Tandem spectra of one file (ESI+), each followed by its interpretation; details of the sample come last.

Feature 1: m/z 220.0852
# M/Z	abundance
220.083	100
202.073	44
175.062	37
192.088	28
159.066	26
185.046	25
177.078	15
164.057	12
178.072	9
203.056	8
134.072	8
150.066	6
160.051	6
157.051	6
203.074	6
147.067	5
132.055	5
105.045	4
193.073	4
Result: Likely 2-amino-6-propanoyl-3H-pteridin-4-one, CCC(=O)c1cnc2nc(N)[nH]c(=O)c2n1 or a close isomer (C9H9N5O2, [M+H]+). Class: Pteridines and derivatives. Confidence 0.71. Retention time: 9.2 min.
Possible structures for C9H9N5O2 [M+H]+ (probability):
  47% 2-amino-6-propanoyl-3H-pteridin-4-one, CCC(=O)c1cnc2nc(N)[nH]c(=O)c2n1
  7% Nc1nc2n[nH]c(CC#CCO)c2c(=O)[nH]1
  46% not listed
Peaks:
  105.045: C6H5N2+
  132.055: C7H6N3+ (loss of C2H4N2O2)
  134.072: C7H8N3+ (loss of C2H2N2O2)
  147.067: C7H7N4+ (loss of C2H3NO2)
  150.066: C7H8N3O+ (loss of C2H2N2O)
  157.051: C8H5N4+ (loss of CH5NO2)
  159.066: C8H7N4+ (loss of CH3NO2)
  160.051: C8H6N3O+ (loss of CH4N2O)
  175.062: C8H7N4O+ (loss of CH3NO)
  177.078: C8H9N4O+ (loss of HNCO)
  178.072: C7H8N5O+ (loss of C2H2O)
  185.046: C9H5N4O+ (loss of H2O + NH3)
  192.088: C8H10N5O+ (loss of CO)
  202.073: C9H8N5O+ (loss of H2O)
  203.056: C9H7N4O2+ (loss of NH3)
  220.083: C9H10N5O2+ (precursor)

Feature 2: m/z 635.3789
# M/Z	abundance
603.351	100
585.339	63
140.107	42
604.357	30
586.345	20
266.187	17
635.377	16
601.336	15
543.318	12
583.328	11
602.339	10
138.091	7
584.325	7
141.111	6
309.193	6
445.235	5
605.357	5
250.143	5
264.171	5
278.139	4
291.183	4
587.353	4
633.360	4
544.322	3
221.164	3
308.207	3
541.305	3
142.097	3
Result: Ion formula probably C31H51N6O8+. Confidence 0.65. Retention time: 9.5 min.
Peaks:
  138.091: C8H12NO+
  140.107: C8H14NO+
  250.143: C14H20NO3+
  264.171: C14H22N3O2+
  543.318: C29H43N4O6+ (loss of C2H8N2O2)
  585.339: C30H45N6O6+ (loss of CH6O2)
  601.336: C30H45N6O7+ (loss of CH6O)
  603.351: C30H47N6O7+ (loss of CH4O)
  635.377: C31H51N6O8+ (precursor)

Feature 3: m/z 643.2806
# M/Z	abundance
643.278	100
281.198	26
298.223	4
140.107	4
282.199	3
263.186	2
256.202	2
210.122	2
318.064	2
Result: Ion formula probably C29H45Cl2N6O6+. Confidence 0.61. Retention time: 12.2 min.
Possible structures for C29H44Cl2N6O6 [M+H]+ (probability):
  11% Aeruginosin KY642, CCC(C)C(NC(=O)C(O)Cc1cc(Cl)c(O)c(Cl)c1)C(=O)N1C(C(=O)NCCCCN=C(N)N)CC2CCC(O)CC21
  4% CC(C)CC(NC(=O)C(O)Cc1cc(Cl)c(O)c(Cl)c1)C(=O)N1C(C(=O)NCCCCN=C(N)N)CC2CCC(O)CC21
  85% not listed
Peaks:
  140.107: C8H14NO+
  256.202: C13H26N3O2+
  298.223: C14H28N5O2+
  643.278: C29H45Cl2N6O6+ (precursor)

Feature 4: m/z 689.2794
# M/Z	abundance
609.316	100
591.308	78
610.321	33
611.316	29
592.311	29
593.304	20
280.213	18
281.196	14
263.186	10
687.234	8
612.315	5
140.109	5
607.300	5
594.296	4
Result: Tentatively Aeruginosin 98A, CCC(C)C(NC(=O)C(O)Cc1ccc(O)c(Cl)c1)C(=O)N1C(C(=O)NCCCCNC(=N)N)CC2CCC(OS(=O)(=O)O)CC21 or a related isomer (C29H45ClN6O9S, [M+H]+). Class: Carboxylic acids and derivatives. Confidence 0.60. Retention time: 12.5 min.
Peaks:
  594.296: C28H44N5O7S+ (loss of CH2ClNO2)
  607.300: C29H44ClN6O6+ (loss of H2O3S)
  609.316: C29H46ClN6O6+ (loss of SO3)

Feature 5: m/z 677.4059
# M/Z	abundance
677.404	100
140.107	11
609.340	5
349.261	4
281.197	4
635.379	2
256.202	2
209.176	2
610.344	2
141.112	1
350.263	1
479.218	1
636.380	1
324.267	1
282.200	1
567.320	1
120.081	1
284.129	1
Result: Likely formula C37H52N6O6 ([M+H]+, ion C37H53N6O6+). Class: Carboxylic acids and derivatives. Confidence 0.80. Retention time: 12.7 min.
Possible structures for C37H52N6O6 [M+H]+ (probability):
  48% Aeruginosin KB676, CC(C)=CCN(CCCCNC(=O)C1CC2CCC(O)CC2N1C(=O)C(Cc1ccccc1)NC(=O)C(O)Cc1ccc(O)cc1)C(=N)N
  52% not listed
Peaks:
  120.081: C8H10N+
  140.107: C8H14NO+
  209.176: C11H21N4+
  256.202: C13H26N3O2+
  281.197: C14H25N4O2+
  284.129: C17H18NO3+
  324.267: C23H34N+
  479.218: C27H31N2O6+
  609.340: C32H45N6O6+ (loss of C5H8)
  635.379: C36H51N4O6+ (loss of CH2N2)
  677.404: C37H53N6O6+ (precursor)

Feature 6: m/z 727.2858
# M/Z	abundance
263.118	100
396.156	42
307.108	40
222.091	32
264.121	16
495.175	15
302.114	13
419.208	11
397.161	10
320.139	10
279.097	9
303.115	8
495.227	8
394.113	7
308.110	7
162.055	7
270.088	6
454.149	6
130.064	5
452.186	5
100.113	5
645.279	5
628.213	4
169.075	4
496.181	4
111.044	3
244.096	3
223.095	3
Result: Low-mass fragments fit 130.064 C9H8N+, 100.113 C6H14N+. Retention time: 13.4 min.

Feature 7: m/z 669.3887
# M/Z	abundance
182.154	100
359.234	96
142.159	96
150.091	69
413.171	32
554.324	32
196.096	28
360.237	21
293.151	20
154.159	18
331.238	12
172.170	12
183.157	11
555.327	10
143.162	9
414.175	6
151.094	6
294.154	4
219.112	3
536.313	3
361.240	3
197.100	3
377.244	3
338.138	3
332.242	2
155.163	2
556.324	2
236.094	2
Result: Low-mass fragments fit 172.170 C10H22NO+, 154.159 C10H20N+, 150.091 C9H12NO+, 142.159 C9H20N+. Retention time: 14.2 min.

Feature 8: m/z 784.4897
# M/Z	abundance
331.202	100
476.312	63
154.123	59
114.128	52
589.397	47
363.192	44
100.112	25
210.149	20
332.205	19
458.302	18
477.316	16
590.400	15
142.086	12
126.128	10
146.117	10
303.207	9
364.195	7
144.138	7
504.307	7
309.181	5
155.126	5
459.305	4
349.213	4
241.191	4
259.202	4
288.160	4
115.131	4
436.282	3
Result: Low-mass fragments fit 154.123 C9H16NO+, 146.117 C7H16NO2+, 144.138 C8H18NO+, 126.128 C8H16N+, 114.128 C7H16N+, 100.112 C6H14N+. Retention time: 15.4 min.

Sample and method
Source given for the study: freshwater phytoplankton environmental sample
MS platform: impact
Preparation in this study: Freeze-dried plankton biomass (~20 mg) ground and extracted 3x with 75% MeOH, evaporated, dissolved in DMSO (4 mg/mL). UHPLC C18 Kinetex column, water/acetonitrile with 0.1% formic acid, Bruker Impact HD ESI-QTOF MS/MS.
Study design: Phytoplankton and cyanopeptide profiles were studied in three hypertrophic fishponds sampled monthly from April to September. Plankton-net biomass extracts were analysed by LC-MS/MS and GNPS molecular networking.
Extract: 75% methanol in water
Setting: eutrophic fishpond
Material: plankton net biomass from pond surface water
Method: C18 reversed-phase, ESI positive, Bruker Impact HD QTOF
Data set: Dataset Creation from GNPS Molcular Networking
